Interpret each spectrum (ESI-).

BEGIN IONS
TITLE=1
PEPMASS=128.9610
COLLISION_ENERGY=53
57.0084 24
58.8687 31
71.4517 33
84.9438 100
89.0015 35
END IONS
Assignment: Likely inorganic or metal-containing ion. This scan alone may not settle the call. Estimated probability 0.78. The spectrum may be mixed. Elutes at 811 s.

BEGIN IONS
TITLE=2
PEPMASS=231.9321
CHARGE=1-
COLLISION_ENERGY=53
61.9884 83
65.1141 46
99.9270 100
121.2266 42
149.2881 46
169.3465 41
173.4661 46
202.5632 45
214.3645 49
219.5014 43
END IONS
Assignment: Likely inorganic or metal-containing ion. This scan alone may not settle the call. Estimated probability 0.78. Elutes at 770 s.

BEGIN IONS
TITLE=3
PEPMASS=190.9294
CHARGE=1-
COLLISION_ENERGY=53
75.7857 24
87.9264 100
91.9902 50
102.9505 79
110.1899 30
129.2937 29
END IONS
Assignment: Likely inorganic or metal-containing ion. This scan alone may not settle the call. Estimated probability 0.78. Elutes at 799 s.

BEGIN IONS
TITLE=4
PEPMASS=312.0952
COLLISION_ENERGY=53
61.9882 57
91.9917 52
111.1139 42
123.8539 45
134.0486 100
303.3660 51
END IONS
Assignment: Best ion formula, uncertain: C11H14N5O6-. This scan alone may not settle the call. Elutes at 763 s.

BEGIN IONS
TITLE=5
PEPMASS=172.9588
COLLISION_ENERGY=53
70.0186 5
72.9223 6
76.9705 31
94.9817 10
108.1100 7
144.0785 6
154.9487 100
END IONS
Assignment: Likely inorganic or metal-containing ion. Estimated probability 0.80. Elutes at 751 s.

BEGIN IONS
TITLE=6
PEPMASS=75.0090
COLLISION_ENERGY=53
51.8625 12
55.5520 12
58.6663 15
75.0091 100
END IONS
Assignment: Best ion formula, uncertain: C2H3O3-. May be an in-source fragment. Elutes at 808 s.

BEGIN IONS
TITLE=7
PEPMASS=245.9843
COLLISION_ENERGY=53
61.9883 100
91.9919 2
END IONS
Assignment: Tentative formulas, best first: C4H9NO7PS- (score 0.66, explains 65%). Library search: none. Elutes at 795 s.

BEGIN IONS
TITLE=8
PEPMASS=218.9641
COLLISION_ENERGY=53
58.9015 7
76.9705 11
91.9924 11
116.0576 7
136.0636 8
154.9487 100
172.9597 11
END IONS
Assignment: Neutral losses: CH2O2 to 172.9597, CH2O2 + H2O to 154.9487. No formula scored well. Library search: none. Elutes at 796 s.

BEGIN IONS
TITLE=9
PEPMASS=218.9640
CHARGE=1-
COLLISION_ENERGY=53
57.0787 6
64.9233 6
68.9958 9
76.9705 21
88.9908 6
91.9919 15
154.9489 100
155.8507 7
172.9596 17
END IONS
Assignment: Neutral losses: CH2O2 to 172.9596, CH2O2 + H2O to 154.9489. No formula scored well. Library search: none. Elutes at 770 s.

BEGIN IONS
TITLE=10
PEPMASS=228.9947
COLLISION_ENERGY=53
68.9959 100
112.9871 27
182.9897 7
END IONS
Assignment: Best ion formula, uncertain: C4H3F6O4-. Estimated probability 0.84. Elutes at 802 s.
Assigned peaks: 182.9897: C3HF6O2- (CH2O2 lost); 68.9959: CF3-

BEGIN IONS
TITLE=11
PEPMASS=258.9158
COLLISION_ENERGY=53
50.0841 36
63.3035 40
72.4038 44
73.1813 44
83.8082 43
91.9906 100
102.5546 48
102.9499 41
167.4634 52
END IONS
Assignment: Likely inorganic or metal-containing ion. This scan alone may not settle the call. Estimated probability 0.78. Elutes at 812 s.

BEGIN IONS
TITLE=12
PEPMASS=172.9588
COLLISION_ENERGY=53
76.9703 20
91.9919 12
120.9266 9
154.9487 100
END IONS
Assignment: Best ion formula, uncertain: C2H5O5S2-. Another ion of the same compound would help confirm this. Estimated probability 0.61. Elutes at 777 s.
Assigned peaks: 154.9487: C2H3O4S2- (H2O lost); 76.9703: CHO2S- (CH4O3S lost)

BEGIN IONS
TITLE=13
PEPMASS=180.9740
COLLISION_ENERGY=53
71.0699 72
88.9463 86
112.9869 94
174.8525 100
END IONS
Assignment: Likely inorganic or metal-containing ion. Estimated probability 0.65. Elutes at 792 s.

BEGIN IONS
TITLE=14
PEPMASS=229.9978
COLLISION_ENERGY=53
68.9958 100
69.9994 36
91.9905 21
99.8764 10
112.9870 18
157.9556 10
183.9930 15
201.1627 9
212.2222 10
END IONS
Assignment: Best ion formula, uncertain: C4H3F6O4-. What was isolated is the M+1 isotope of that ion. Elutes at 802 s.

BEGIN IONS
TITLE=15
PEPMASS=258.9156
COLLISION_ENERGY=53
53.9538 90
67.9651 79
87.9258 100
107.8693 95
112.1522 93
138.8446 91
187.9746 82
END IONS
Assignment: Likely inorganic or metal-containing ion. Estimated probability 0.65. Elutes at 754 s.

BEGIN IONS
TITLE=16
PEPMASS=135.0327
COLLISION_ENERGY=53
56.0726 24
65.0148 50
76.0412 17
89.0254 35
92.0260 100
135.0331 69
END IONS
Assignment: Neutral losses: HNCO to 92.0260. No formula scored well. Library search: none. Elutes at 776 s.

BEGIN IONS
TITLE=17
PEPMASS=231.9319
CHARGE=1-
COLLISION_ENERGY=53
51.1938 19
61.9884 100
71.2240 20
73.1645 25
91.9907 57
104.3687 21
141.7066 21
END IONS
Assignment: Likely inorganic or metal-containing ion. This scan alone may not settle the call. Estimated probability 0.78. Elutes at 796 s.

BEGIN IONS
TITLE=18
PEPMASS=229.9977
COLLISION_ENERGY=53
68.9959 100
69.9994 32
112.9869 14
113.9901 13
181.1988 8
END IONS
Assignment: Best ion formula, uncertain: C4H3F6O4-. What was isolated is the M+1 isotope of that ion. Estimated probability 0.74. Elutes at 751 s.

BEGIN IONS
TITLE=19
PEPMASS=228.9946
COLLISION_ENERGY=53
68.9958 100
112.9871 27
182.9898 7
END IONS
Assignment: Best ion formula, uncertain: C4H3F6O4-. Estimated probability 0.84. Elutes at 779 s.
Assigned peaks: 182.9898: C3HF6O2- (CH2O2 lost); 68.9958: CF3-

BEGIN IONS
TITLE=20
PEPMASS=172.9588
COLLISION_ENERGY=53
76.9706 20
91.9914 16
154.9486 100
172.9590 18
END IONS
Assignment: Best ion formula, uncertain: C2H5O5S2-. Another ion of the same compound would help confirm this. Estimated probability 0.59. Elutes at 802 s.
Assigned peaks: 172.9590: C2H5O5S2- (precursor); 154.9486: C2H3O4S2- (H2O lost); 76.9706: CHO2S- (CH4O3S lost)

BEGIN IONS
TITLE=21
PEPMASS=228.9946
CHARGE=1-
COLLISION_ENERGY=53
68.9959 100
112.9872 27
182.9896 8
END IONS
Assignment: Best ion formula, uncertain: C4H3F6O4-. Estimated probability 0.84. Elutes at 756 s.
Assigned peaks: 182.9896: C3HF6O2- (CH2O2 lost); 68.9959: CF3-

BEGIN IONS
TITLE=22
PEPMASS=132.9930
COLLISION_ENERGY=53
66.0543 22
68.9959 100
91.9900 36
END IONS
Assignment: Best ion formula, uncertain: C7HO3-. The spectrum may be mixed. Elutes at 808 s.

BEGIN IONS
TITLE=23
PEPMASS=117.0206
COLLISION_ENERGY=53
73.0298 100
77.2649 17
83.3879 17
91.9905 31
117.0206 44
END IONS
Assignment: Best ion formula, uncertain: C5HN4-. Another ion of the same compound would help confirm this. Elutes at 767 s.

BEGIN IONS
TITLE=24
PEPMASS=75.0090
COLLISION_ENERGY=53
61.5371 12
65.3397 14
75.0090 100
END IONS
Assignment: The ion is C2H3O3-. This scan alone may not settle the call. Elutes at 782 s.

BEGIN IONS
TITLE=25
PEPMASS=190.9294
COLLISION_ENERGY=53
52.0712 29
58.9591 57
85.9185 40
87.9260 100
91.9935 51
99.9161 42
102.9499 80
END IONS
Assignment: Likely inorganic or metal-containing ion. Estimated probability 0.80. Elutes at 776 s.

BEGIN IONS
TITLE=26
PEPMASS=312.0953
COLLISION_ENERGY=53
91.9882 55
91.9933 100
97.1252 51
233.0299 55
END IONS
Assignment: Best ion formula, uncertain: C11H14N5O6-. This scan alone may not settle the call. Much of the strong signal is not assigned to this ion. Elutes at 809 s.

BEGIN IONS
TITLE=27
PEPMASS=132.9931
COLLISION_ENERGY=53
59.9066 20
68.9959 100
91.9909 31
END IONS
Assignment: Best ion formula, uncertain: C7HO3-. The spectrum may be mixed. Elutes at 757 s.

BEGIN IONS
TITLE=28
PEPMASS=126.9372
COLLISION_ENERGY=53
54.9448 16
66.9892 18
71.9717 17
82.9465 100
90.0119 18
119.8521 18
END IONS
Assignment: Likely inorganic or metal-containing ion. Estimated probability 0.65. Elutes at 766 s.

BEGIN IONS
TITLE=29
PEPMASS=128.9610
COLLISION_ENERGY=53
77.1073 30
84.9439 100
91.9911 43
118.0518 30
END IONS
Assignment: Likely inorganic or metal-containing ion. This scan alone may not settle the call. Estimated probability 0.78. The spectrum may be mixed. Elutes at 786 s.

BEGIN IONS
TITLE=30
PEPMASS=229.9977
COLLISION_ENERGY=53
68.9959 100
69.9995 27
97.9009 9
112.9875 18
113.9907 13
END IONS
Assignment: Best ion formula, uncertain: C4H3F6O4-. What was isolated is the M+1 isotope of that ion. Estimated probability 0.81. Elutes at 776 s.

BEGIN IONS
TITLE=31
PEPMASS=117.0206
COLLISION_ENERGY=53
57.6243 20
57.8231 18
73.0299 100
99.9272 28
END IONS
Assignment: Best ion formula, uncertain: C5HN4-. Another ion of the same compound would help confirm this. Elutes at 792 s.

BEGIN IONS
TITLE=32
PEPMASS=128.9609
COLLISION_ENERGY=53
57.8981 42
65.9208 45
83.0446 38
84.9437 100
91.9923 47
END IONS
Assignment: Likely inorganic or metal-containing ion. Estimated probability 0.65. The spectrum may be mixed. Elutes at 760 s.

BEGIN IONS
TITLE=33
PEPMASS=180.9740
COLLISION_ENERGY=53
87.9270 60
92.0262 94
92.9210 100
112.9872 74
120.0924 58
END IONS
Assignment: Likely inorganic or metal-containing ion. Estimated probability 0.65. Elutes at 818 s.

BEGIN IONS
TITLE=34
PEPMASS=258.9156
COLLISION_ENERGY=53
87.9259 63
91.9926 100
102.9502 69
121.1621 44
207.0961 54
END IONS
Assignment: Likely inorganic or metal-containing ion. This scan alone may not settle the call. Estimated probability 0.78. Elutes at 786 s.

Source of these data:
Acquired on: Thermo Q Exactive Orbitrap
Sample metadata: run type: blank
Title: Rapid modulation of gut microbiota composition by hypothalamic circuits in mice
